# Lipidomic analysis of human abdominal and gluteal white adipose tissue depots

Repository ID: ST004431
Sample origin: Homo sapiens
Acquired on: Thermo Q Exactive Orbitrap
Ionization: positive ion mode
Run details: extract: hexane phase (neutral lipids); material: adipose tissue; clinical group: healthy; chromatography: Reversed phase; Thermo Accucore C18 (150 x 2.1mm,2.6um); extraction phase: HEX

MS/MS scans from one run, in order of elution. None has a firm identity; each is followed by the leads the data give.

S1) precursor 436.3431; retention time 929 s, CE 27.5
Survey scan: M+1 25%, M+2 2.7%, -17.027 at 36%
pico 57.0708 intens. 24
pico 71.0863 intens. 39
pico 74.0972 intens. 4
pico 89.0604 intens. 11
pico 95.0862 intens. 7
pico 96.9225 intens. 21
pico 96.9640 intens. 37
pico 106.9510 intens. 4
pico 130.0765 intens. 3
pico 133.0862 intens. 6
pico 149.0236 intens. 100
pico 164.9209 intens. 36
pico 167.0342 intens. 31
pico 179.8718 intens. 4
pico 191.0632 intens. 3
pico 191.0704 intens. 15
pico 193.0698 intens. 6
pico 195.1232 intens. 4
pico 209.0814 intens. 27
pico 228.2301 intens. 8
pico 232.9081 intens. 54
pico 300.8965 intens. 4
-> Tentatively Diisononyl phthalate, CC(C)CCCCCCOC(=O)c1ccccc1C(=O)OCCCCCCC(C)C or a related isomer (C26H42O4, [M+NH4]+).
Peaks: 209.0814 = C11H13O4+; 191.0704 = C11H11O3+; 167.0342 = C8H7O4+; 149.0236 = C8H5O3+; 95.0862 = C7H11+; 71.0863 = C5H11+; 57.0708 = C4H9+
Candidates for C26H42O4 [M+NH4]+, with the chance of each: Diisononyl phthalate, CC(C)CCCCCCOC(=O)c1ccccc1C(=O)OCCCCCCC(C)C, p=0.26; 3-O-pentadecyl 1-O-propyl benzene-1,3-dicarboxylate, CCCCCCCCCCCCCCCOC(=O)c1cccc(C(=O)OCCC)c1, p=0.03; Dinonyl phthalate, CCCCCCCCCOC(=O)c1ccccc1C(=O)OCCCCCCCCC, p=0.03; Octyl decyl phthalate, CCCCCCCCCCOC(=O)c1ccccc1C(=O)OCCCCCCCC, p=0.03; not listed, p=0.65

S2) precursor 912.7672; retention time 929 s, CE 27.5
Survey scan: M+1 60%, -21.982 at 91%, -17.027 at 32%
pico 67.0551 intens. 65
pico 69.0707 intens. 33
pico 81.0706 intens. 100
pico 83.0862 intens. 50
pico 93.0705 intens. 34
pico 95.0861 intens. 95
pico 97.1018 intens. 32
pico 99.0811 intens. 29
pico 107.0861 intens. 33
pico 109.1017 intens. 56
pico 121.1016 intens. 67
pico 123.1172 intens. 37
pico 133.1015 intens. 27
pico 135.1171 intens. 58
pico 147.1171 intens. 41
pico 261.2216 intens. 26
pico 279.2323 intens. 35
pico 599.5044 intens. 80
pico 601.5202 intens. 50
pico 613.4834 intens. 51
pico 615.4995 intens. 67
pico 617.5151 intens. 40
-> Tentative composition C57H102NO7+.
Peaks: 617.5151 = C39H69O5+; 615.4995 = C39H67O5+; 613.4834 = C39H65O5+; 601.5202 = C39H69O4+; 599.5044 = C39H67O4+; 279.2323 = C18H31O2+; 261.2216 = C18H29O+; 147.1171 = C11H15+; 133.1015 = C10H13+; 109.1017 = C8H13+; 107.0861 = C8H11+; 99.0811 = C6H11O+; 97.1018 = C7H13+; 95.0861 = C7H11+; 93.0705 = C7H9+; 83.0862 = C6H11+; 81.0706 = C6H9+; 69.0707 = C5H9+; 67.0551 = C5H7+

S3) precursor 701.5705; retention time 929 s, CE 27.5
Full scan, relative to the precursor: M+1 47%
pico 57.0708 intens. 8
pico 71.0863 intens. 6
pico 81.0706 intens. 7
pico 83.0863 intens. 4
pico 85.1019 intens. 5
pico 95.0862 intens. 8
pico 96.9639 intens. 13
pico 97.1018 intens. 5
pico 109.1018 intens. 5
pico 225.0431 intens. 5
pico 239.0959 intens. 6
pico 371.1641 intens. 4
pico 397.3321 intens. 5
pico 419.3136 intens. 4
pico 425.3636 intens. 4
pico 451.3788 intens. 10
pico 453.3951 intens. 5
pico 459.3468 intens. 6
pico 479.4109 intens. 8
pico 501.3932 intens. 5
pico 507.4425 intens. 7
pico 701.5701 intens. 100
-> The ion is C42H78NaO6+. This ion alone may not settle the call.
Peaks: 701.5701 = C42H78NaO6+ precursor; 501.3932 = C30H54NaO4+; 459.3468 = C27H48NaO4+; 109.1018 = C8H13+; 97.1018 = C7H13+; 95.0862 = C7H11+; 85.1019 = C6H13+; 83.0863 = C6H11+; 81.0706 = C6H9+; 71.0863 = C5H11+; 57.0708 = C4H9+

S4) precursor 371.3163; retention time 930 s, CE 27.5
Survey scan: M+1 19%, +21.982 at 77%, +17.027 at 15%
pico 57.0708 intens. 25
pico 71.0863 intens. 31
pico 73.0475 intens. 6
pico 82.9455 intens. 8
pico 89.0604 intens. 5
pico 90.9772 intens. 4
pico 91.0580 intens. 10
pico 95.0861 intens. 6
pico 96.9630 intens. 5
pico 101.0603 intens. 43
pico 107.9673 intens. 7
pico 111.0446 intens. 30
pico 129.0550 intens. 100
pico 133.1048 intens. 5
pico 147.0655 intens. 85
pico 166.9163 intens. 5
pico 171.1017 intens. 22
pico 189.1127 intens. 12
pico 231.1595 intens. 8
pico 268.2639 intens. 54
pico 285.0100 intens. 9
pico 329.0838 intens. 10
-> [M+H]+ of C22H42O4; best candidate, uncertain: Di(2-ethylhexyl) adipate, CCCCC(CC)COC(=O)CCCCC(=O)OCC(CC)CCCC.
Peaks: 231.1595 = C12H23O4+; 189.1127 = C9H17O4+; 171.1017 = C9H15O3+; 147.0655 = C6H11O4+; 129.0550 = C6H9O3+; 111.0446 = C6H7O2+; 101.0603 = C5H9O2+; 95.0861 = C7H11+; 71.0863 = C5H11+; 57.0708 = C4H9+
Candidates for C22H42O4 [M+H]+, with the chance of each: Di(2-ethylhexyl) adipate, CCCCC(CC)COC(=O)CCCCC(=O)OCC(CC)CCCC, p=0.67; Dioctyl adipate, CCCCCCCCOC(=O)CCCCC(=O)OCCCCCCCC, p=0.08; not listed, p=0.25

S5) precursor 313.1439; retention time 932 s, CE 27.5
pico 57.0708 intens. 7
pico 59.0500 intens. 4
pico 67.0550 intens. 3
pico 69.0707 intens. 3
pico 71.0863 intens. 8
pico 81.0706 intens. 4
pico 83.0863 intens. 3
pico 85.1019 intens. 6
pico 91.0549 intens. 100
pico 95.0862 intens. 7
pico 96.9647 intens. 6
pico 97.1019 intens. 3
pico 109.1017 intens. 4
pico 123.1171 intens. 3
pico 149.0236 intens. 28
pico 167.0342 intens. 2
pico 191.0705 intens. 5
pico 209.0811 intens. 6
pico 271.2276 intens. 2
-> [M+H]+ of C19H20O4; probably Benzyl butyl phthalate, CCCCOC(=O)c1ccccc1C(=O)OCc1ccccc1 or a near isomer. The spectrum may be mixed.
Peaks: 209.0811 = C11H13O4+; 191.0705 = C11H11O3+; 149.0236 = C8H5O3+; 109.1017 = C8H13+; 95.0862 = C7H11+; 91.0549 = C7H7+; 85.1019 = C6H13+; 81.0706 = C6H9+; 71.0863 = C5H11+; 59.0500 = C3H7O+; 57.0708 = C4H9+
Candidates for C19H20O4 [M+H]+, with the chance of each: Benzyl butyl phthalate, CCCCOC(=O)c1ccccc1C(=O)OCc1ccccc1, p=0.89; not listed, p=0.11

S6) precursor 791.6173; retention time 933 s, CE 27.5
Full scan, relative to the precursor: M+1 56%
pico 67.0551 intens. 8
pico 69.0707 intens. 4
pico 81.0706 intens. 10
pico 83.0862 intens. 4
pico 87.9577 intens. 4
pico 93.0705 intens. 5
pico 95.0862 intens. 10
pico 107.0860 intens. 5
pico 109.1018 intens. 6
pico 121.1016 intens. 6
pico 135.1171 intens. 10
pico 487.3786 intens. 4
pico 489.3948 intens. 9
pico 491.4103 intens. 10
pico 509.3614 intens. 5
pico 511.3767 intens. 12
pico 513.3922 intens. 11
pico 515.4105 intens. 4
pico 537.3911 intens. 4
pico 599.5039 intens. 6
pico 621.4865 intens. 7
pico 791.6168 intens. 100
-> Tentative composition C49H84NaO6+.
Peaks: 791.6168 = C49H84NaO6+ precursor; 621.4865 = C39H66NaO4+; 599.5039 = C37H68NaO4+; 513.3922 = C31H54NaO4+; 511.3767 = C31H52NaO4+; 509.3614 = C31H50NaO4+; 487.3786 = C29H52NaO4+; 109.1018 = C8H13+; 107.0860 = C8H11+; 95.0862 = C7H11+; 93.0705 = C7H9+; 83.0862 = C6H11+; 81.0706 = C6H9+; 69.0707 = C5H9+; 67.0551 = C5H7+

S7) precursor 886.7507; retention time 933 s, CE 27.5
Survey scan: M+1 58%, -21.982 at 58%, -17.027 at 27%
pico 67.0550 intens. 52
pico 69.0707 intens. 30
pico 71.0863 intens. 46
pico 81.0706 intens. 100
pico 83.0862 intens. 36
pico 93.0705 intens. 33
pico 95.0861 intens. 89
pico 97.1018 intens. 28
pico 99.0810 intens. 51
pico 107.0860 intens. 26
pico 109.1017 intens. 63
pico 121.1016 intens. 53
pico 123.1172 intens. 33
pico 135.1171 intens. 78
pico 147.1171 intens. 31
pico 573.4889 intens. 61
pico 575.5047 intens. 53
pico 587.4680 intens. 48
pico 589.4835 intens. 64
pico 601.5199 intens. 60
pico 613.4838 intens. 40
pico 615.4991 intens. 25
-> Tentative composition C55H100NO7+.
Peaks: 615.4991 = C39H67O5+; 613.4838 = C39H65O5+; 601.5199 = C39H69O4+; 589.4835 = C37H65O5+; 587.4680 = C37H63O5+; 575.5047 = C37H67O4+; 573.4889 = C37H65O4+; 147.1171 = C11H15+; 109.1017 = C8H13+; 107.0860 = C8H11+; 99.0810 = C6H11O+; 97.1018 = C7H13+; 95.0861 = C7H11+; 93.0705 = C7H9+; 83.0862 = C6H11+; 81.0706 = C6H9+; 71.0863 = C5H11+; 69.0707 = C5H9+; 67.0550 = C5H7+

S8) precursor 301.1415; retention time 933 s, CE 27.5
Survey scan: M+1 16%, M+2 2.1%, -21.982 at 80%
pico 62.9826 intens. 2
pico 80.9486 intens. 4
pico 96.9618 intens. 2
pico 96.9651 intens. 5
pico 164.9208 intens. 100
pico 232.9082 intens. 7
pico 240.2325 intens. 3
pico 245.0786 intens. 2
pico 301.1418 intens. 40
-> The ion is C16H22NaO4+. This ion alone may not settle the call. Some main peaks are unassigned, so the spectrum may be mixed.

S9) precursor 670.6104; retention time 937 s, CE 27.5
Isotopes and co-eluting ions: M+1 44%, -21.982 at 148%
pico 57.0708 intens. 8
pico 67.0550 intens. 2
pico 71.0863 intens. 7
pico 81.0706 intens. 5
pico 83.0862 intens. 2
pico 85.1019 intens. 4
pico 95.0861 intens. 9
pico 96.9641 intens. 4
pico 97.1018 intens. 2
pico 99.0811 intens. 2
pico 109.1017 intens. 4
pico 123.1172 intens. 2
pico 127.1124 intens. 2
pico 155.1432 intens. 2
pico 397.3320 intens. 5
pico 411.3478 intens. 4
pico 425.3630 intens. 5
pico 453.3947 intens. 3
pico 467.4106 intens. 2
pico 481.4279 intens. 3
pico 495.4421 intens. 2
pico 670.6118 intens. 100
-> Probably Cer 42:2;O2, C42H81NO3, as [M+Na]+. This ion alone may not settle the call.
Peaks: 670.6118 = C42H81NNaO3+ precursor; 155.1432 = C10H19O+; 127.1124 = C8H15O+; 109.1017 = C8H13+; 99.0811 = C6H11O+; 97.1018 = C7H13+; 95.0861 = C7H11+; 85.1019 = C6H13+; 83.0862 = C6H11+; 81.0706 = C6H9+; 71.0863 = C5H11+; 67.0550 = C5H7+; 57.0708 = C4H9+

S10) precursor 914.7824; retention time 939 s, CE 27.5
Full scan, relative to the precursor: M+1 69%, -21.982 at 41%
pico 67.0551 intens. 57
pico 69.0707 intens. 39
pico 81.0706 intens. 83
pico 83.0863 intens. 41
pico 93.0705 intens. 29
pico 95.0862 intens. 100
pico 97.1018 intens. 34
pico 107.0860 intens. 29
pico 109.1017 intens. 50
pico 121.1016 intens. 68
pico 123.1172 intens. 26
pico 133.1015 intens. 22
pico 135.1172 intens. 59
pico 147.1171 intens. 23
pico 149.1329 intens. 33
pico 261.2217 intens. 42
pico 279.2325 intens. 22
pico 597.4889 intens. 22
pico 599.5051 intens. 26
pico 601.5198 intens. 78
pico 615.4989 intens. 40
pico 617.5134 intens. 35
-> C57H104NO7+; most likely C57H100O7 as [M+NH4]+. No structure assigned. Class: Glycerolipids.
Peaks: 601.5198 = C39H69O4+; 599.5051 = C39H67O4+; 597.4889 = C39H65O4+; 279.2325 = C18H31O2+; 261.2217 = C18H29O+; 147.1171 = C11H15+; 133.1015 = C10H13+; 109.1017 = C8H13+; 107.0860 = C8H11+; 97.1018 = C7H13+; 95.0862 = C7H11+; 93.0705 = C7H9+; 83.0863 = C6H11+; 81.0706 = C6H9+; 69.0707 = C5H9+; 67.0551 = C5H7+

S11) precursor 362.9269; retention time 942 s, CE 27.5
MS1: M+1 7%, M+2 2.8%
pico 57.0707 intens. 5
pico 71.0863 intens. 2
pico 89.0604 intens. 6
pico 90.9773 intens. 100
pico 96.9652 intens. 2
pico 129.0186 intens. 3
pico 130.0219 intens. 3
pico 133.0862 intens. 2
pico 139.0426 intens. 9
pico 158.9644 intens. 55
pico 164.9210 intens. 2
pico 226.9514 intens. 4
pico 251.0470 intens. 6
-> Probably not a sample metabolite as such: salt cluster ion, C5H5O10Na6+.

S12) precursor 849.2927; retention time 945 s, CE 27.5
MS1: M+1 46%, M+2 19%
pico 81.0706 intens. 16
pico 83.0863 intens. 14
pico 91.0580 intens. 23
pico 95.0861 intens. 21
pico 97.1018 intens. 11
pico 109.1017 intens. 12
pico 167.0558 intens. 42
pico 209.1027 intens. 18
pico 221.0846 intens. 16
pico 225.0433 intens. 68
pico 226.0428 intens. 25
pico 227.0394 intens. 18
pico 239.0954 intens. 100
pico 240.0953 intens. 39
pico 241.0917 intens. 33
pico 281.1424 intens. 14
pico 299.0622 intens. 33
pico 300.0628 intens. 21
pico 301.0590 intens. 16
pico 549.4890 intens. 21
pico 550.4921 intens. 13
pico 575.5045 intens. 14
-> By mass alone: 109.1017 C8H13+, 97.1018 C7H13+, 95.0861 C7H11+, 83.0863 C6H11+, 81.0706 C6H9+.

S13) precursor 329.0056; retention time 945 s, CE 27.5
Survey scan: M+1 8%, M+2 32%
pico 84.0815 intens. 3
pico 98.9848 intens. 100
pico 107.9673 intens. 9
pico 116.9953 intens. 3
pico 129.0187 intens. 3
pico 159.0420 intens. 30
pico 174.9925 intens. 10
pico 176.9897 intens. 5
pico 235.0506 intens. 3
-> Tentative composition C9H19Cl3O4P+. What was isolated is the M+2 isotope of that ion.

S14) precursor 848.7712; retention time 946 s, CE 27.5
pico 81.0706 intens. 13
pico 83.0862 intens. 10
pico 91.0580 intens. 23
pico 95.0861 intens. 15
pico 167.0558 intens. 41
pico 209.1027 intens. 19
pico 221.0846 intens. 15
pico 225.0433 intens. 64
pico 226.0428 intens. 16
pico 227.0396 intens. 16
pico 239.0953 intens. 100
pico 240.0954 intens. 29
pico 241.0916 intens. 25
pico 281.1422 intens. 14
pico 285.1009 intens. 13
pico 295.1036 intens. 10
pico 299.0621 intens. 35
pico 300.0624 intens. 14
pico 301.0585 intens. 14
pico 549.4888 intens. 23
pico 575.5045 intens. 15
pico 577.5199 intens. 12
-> The ion is C53H102NO6+. The spectrum may be mixed.

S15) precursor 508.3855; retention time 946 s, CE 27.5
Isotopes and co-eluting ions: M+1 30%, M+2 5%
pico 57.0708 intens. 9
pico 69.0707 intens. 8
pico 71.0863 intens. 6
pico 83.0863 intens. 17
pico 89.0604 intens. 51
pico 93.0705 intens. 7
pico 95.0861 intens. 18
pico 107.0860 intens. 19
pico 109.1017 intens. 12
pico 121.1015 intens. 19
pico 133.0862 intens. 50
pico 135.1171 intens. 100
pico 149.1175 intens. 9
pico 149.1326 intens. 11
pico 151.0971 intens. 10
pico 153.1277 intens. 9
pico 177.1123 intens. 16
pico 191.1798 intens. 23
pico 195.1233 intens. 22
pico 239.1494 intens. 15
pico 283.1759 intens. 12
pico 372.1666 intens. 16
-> C26H54NO8+; most likely C26H50O8 as [M+NH4]+. No structure assigned.
Peaks: 283.1759 = C12H27O7+; 239.1494 = C10H23O6+; 195.1233 = C8H19O5+; 191.1798 = C14H23+; 177.1123 = C8H17O4+; 153.1277 = C10H17O+; 151.0971 = C6H15O4+; 133.0862 = C6H13O3+; 109.1017 = C8H13+; 107.0860 = C8H11+; 95.0861 = C7H11+; 93.0705 = C7H9+; 89.0604 = C4H9O2+; 83.0863 = C6H11+; 71.0863 = C5H11+; 69.0707 = C5H9+; 57.0708 = C4H9+
